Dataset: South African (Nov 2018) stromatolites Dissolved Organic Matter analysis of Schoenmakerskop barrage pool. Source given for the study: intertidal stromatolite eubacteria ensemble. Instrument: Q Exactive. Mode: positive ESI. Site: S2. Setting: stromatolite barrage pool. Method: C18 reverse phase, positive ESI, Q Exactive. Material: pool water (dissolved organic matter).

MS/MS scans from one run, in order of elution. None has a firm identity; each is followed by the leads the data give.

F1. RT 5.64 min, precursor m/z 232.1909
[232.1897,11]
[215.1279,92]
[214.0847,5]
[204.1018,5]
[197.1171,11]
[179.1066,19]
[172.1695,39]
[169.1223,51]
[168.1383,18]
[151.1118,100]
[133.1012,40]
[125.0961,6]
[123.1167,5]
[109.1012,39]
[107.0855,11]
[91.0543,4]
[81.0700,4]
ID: Ion formula probably C12H26NO3+.
Peaks:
  232.1897 = C12H26NO3+ (precursor)
  172.1695 = C10H22NO+ (C2H4O2 lost)
  169.1223 = C10H17O2+ (C2H9NO lost)
  168.1383 = C10H18NO+ (C2H8O2 lost)
  151.1118 = C10H15O+ (C2H11NO2 lost)
  133.1012 = C10H13+ (C2H13NO3 lost)
  125.0961 = C8H13O+ (C4H13NO2 lost)
  123.1167 = C9H15+ (C3H11NO3 lost)
  109.1012 = C8H13+ (C4H13NO3 lost)
  107.0855 = C8H11+ (C4H15NO3 lost)
  91.0543 = C7H7+ (C5H19NO3 lost)
  81.0700 = C6H9+ (C6H17NO3 lost)

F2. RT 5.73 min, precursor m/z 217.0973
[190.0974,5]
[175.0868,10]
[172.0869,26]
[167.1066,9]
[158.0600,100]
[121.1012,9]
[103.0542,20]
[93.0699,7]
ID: C12H13N2O2+; most likely C12H12N2O2 as [M+H]+. No structure assigned.
Peaks:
  175.0868 = C10H11N2O+ (C2H2O lost)
  158.0600 = C10H8NO+ (C2H5NO lost)
  103.0542 = C8H7+ (C4H6N2O2 lost)
  93.0699 = C7H9+ (C5H4N2O2 lost)

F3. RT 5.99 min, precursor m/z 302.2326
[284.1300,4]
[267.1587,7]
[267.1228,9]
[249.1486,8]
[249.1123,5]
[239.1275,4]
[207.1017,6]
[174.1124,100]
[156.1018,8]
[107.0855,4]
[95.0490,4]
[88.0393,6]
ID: Ion formula probably C16H32NO4+.
Peaks:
  174.1124 = C8H16NO3+ (C8H16O lost)
  156.1018 = C8H14NO2+ (C8H18O2 lost)
  107.0855 = C8H11+ (C8H21NO4 lost)
  95.0490 = C6H7O+
  88.0393 = C3H6NO2+
